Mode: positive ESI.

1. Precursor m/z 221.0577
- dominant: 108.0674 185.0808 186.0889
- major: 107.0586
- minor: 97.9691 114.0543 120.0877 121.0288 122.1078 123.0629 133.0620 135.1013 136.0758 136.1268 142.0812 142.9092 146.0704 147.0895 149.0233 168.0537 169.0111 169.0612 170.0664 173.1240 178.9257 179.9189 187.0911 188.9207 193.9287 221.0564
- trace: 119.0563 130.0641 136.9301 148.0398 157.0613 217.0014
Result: Neutral losses: HCl to 185.0808. C10H10ClN4+; most likely C10H9ClN4 as [M+H]+. No structure assigned. This scan alone may not settle the call. It comes off at 34 s.

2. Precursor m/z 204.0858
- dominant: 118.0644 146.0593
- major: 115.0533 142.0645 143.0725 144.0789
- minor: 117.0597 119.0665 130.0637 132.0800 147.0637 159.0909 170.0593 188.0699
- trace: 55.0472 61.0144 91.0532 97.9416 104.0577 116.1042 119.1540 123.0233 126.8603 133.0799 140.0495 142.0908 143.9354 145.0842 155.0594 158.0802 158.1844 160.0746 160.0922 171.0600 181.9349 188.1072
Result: Tentative composition C8H14NO5+. This spectrum alone may not be enough to confirm it. Much of the strong signal is not assigned to this ion. It comes off at 40 s.

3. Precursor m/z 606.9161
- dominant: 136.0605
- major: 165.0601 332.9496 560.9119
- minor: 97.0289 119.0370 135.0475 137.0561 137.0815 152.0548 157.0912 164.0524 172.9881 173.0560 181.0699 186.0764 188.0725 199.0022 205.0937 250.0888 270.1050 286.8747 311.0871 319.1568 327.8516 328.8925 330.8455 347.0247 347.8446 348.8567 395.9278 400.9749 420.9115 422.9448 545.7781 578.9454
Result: Neutral losses: CH2O2 to 560.9119. Fragments with one fitting formula: 97.0289 C5H5O2+. It comes off at 60 s.

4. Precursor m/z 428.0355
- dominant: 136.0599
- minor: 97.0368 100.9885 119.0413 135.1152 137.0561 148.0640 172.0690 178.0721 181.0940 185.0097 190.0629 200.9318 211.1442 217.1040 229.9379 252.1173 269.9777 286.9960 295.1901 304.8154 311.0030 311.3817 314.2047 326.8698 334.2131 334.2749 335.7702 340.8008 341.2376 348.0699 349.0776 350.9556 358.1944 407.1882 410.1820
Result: Peaks explained: 348.0699 C10H15N5O7P+, 185.0097 C6H6N2O3P+, 137.0561 C3H9N2O4+, 136.0599 C4H10NO4+. Tentatively Adenosine 5'-diphosphate, Nc1ncnc2c1ncn2C1OC(COP(=O)(O)OP(=O)(O)O)C(O)C1O or a related isomer (C10H15N5O10P2, [M+H]+). Class: Purine nucleotides. It comes off at 62 s.
Structure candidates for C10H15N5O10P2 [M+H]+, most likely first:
- Adenosine 3',5'-diphosphate, Nc1ncnc2c1ncn2C1OC(COP(=O)(O)O)C(OP(=O)(O)O)C1O: 7%
- Adenosine 5'-diphosphate, Nc1ncnc2c1ncn2C1OC(COP(=O)(O)OP(=O)(O)O)C(O)C1O: 4%
- Nc1ncnc2c1ncn2C1OC(C(O)P(=O)(O)OP(=O)(O)O)C(O)C1O: 3%
- adenosine-2'-5'-diphosphate, Nc1ncnc2c1ncn2C1OC(COP(=O)(O)O)C(O)C1OP(=O)(O)O: 3%
- Nc1ncnc2c1ncn2C1OC(CO)C(O)C1OP(=O)(O)OP(=O)(O)O: 3%
- other: 80%

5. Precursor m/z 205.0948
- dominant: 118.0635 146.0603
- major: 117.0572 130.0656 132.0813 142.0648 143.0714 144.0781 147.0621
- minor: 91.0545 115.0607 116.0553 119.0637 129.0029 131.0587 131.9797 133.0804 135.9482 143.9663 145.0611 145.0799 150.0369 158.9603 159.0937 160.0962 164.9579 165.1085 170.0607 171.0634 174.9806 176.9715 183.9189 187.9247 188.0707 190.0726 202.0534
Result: Peaks explained: 146.0603 C9H8NO+, 142.0648 C10H8N+, 118.0635 C8H8N+. [M+H]+ of C11H12N2O2; best candidate, uncertain: Tryptophan, NC(Cc1c[nH]c2ccccc12)C(=O)O. It comes off at 65 s.
Structure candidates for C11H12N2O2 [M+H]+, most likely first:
- Tryptophan, NC(Cc1c[nH]c2ccccc12)C(=O)O: 69%
- other: 31%

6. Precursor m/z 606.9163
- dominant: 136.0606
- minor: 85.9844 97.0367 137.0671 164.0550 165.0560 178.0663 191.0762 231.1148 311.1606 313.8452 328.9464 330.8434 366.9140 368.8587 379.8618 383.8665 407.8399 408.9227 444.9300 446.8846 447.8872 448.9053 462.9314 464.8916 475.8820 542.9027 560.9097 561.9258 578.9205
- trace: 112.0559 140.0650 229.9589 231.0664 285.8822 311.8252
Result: Neutral losses: CO to 578.9205, CH2O2 to 560.9097, CH2O2 + H2O to 542.9027. It comes off at 90 s.

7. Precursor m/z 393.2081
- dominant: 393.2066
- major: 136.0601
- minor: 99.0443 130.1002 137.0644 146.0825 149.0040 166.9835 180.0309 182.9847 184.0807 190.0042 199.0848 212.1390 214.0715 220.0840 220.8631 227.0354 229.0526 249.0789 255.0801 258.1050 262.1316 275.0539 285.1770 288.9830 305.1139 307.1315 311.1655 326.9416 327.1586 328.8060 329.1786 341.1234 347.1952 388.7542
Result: Tentative composition C16H34NaO9+. This ion alone may not settle the call. It comes off at 180 s.

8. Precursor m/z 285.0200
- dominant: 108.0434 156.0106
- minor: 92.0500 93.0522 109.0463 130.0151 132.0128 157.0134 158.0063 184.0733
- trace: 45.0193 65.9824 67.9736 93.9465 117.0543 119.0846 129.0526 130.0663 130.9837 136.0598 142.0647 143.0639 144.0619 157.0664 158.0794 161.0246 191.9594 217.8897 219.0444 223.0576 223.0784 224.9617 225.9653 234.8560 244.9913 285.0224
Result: Likely Sulfachloropyridazine, Nc1ccc(S(=O)(=O)Nc2ccc(Cl)nn2)cc1 (C10H9ClN4O2S, [M+H]+). It comes off at 202 s.
Structure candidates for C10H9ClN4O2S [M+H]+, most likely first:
- Sulfachloropyridazine, Nc1ccc(S(=O)(=O)Nc2ccc(Cl)nn2)cc1: 76%
- Sulfaclozine, Nc1ccc(S(=O)(=O)Nc2cncc(Cl)n2)cc1: 4%
- other: 20%

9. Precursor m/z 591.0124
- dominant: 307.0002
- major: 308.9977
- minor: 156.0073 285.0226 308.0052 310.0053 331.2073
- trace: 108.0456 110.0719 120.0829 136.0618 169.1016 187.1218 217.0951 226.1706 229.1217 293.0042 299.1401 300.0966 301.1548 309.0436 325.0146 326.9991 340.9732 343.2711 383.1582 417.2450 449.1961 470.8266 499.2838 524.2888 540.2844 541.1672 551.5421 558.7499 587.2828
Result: The ion is C20H18Cl2N8NaO4S2+. This scan alone may not settle the call. It comes off at 206 s.

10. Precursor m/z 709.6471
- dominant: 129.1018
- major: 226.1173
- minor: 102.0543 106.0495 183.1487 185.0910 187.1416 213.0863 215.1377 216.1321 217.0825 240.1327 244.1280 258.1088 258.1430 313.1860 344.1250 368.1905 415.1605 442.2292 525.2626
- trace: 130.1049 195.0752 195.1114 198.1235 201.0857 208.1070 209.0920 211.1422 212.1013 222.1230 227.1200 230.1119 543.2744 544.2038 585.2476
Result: Fragments with one fitting formula: 106.0495 C3H8NO3+, 102.0543 C4H8NO2+. It comes off at 217 s.

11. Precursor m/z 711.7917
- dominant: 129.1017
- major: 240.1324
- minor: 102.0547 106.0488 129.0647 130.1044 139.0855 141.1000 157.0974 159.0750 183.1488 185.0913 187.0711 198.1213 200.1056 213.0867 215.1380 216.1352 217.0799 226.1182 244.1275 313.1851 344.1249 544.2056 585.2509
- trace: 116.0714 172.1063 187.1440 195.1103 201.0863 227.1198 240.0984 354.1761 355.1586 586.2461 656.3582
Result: Fragments with one fitting formula: 106.0488 C3H8NO3+, 102.0547 C4H8NO2+. It comes off at 225 s.

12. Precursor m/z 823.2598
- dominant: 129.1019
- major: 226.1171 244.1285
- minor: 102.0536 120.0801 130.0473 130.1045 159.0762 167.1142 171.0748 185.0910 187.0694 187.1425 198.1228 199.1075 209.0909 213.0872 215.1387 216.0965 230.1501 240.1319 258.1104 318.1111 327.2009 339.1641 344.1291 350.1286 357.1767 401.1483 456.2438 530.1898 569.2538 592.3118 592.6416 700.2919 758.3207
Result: Fragments with one fitting formula: 102.0536 C4H8NO2+. It comes off at 230 s.

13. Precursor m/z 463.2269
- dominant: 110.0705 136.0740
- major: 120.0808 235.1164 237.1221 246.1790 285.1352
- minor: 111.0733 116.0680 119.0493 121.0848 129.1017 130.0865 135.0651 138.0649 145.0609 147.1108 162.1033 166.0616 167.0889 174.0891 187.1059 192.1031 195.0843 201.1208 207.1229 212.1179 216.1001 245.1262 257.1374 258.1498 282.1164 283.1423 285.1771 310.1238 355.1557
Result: Fragments with one fitting formula: 121.0848 C5H13O3+. It comes off at 257 s.

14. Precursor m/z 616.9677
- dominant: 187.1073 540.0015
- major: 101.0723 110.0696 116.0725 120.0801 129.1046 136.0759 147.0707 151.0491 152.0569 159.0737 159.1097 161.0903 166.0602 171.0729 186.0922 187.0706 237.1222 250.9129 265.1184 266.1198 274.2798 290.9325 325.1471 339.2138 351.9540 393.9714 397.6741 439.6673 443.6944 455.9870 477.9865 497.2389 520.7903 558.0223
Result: Fragments with one fitting formula: 161.0903 C6H13N2O3+. It comes off at 259 s.

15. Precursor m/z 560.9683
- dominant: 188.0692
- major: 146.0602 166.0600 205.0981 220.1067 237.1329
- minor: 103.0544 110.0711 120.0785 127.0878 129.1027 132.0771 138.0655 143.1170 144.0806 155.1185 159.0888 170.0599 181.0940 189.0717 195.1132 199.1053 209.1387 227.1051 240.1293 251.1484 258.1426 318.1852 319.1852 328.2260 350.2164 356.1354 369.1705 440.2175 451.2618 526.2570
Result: Fragments with one fitting formula: 155.1185 C8H15N2O+, 144.0806 C10H10N+, 103.0544 C8H7+. It comes off at 275 s.

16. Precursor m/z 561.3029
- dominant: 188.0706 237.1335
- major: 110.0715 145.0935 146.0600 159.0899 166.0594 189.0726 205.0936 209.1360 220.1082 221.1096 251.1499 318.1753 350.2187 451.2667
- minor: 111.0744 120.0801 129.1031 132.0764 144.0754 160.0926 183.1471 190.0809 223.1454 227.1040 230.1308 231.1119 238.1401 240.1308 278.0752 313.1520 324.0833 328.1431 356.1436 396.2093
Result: Fragments with one fitting formula: 144.0754 C5H10N3O2+. It comes off at 276 s.

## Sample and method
Organism or sample type: Homo sapiens
MS platform: maXis
Material: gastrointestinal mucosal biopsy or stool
Method: aqueous extract, maXis
Study: Human dataset
